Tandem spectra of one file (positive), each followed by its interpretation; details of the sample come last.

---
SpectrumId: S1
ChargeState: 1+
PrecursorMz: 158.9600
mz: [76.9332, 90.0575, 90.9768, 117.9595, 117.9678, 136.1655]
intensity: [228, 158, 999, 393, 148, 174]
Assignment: Likely inorganic or metal-containing ion. It comes off at 5.1 min.

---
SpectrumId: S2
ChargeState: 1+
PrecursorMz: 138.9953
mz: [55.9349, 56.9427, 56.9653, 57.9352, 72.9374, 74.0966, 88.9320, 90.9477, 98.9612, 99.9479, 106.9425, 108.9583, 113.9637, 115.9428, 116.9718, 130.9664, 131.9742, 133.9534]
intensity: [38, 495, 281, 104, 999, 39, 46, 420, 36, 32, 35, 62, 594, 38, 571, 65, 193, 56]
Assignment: Likely inorganic or metal-containing ion. It comes off at 14.3 min.

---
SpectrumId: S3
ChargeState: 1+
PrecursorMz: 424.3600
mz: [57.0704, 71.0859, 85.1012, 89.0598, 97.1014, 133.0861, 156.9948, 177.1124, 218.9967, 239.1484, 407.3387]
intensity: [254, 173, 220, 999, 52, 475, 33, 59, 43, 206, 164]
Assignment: No confident match or formula. It comes off at 2.7 min.

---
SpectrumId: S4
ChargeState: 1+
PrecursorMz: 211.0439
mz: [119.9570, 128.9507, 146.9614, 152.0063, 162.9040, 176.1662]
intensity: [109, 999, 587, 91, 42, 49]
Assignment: Likely inorganic or metal-containing ion. It comes off at 12.8 min.

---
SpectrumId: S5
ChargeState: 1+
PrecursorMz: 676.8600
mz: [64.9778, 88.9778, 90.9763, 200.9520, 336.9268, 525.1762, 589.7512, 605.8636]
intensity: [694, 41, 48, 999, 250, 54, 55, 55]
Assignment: Likely inorganic or metal-containing ion. It comes off at 13.8 min.

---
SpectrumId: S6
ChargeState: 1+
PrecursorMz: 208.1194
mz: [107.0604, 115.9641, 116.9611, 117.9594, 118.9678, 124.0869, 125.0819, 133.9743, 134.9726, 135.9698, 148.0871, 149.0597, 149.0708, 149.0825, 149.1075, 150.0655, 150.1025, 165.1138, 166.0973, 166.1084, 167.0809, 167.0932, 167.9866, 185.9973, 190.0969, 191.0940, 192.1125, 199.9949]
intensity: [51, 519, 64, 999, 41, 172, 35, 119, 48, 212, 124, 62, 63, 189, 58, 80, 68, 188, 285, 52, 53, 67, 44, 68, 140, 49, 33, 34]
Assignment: Tentative composition C9H14N5O+. Another ion of the same compound would help confirm this. Much of the strong signal is not assigned to this ion. It comes off at 13.9 min.

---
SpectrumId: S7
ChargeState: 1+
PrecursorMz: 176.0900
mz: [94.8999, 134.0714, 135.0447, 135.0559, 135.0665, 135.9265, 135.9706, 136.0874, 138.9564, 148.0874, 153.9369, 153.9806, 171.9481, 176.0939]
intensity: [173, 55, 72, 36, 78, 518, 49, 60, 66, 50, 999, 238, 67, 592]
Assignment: Not annotated. It comes off at 14.0 min.

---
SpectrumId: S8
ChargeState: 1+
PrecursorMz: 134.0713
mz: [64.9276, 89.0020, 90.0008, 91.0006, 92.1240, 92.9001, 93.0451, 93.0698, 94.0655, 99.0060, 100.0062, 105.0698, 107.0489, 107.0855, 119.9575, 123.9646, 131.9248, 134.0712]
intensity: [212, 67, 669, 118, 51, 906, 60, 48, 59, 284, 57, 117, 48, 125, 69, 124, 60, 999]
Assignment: Ion formula C7H8N3+; adduct and structure open. This scan alone may not settle the call. Much of the strong signal is not assigned to this ion. It comes off at 2.6 min.

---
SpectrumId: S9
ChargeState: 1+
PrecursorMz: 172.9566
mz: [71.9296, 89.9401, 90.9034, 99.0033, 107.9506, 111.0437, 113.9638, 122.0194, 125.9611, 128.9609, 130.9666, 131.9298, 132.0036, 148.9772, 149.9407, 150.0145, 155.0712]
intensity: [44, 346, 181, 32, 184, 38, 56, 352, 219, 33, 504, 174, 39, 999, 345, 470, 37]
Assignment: Likely inorganic or metal-containing ion. It comes off at 10.1 min.

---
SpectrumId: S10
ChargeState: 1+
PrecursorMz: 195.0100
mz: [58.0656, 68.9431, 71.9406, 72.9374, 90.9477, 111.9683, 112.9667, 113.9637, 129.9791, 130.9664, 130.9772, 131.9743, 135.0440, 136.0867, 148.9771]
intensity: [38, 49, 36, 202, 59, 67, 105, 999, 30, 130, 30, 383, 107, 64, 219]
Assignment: Likely inorganic or metal-containing ion. It comes off at 5.9 min.

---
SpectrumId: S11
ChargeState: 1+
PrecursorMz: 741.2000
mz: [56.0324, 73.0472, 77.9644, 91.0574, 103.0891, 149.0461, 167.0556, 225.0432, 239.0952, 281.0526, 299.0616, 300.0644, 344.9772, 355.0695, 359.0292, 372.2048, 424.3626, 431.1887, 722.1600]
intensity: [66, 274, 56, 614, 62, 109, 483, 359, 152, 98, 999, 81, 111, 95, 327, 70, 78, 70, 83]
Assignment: Likely siloxane background ion. It comes off at 3.2 min.

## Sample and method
MS platform: Q Exactive
Method: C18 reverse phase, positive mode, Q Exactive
Run type: blank
Title: ONR Primary - Stool
Accession: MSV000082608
